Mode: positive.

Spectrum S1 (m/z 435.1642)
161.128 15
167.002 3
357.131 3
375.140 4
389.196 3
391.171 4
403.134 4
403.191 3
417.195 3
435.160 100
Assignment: Low-mass fragments fit 161.128 C7H17N2O2+. No confident formula. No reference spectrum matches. RT 6.0 min.

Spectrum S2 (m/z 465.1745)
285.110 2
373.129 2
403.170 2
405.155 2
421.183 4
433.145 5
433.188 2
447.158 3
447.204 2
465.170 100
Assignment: Neutral losses: CO2 to 421.183, C6H12O6 to 285.110. No confident formula. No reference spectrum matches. RT 6.1 min.

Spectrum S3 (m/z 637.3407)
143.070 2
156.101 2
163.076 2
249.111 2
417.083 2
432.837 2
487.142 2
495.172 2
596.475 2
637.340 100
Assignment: The ion is C28H54NaO14+. This ion alone may not settle the call. RT 6.2 min.

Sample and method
Source given for the study: environmental samples
MS platform: LTQ Orbitrap Elite
Study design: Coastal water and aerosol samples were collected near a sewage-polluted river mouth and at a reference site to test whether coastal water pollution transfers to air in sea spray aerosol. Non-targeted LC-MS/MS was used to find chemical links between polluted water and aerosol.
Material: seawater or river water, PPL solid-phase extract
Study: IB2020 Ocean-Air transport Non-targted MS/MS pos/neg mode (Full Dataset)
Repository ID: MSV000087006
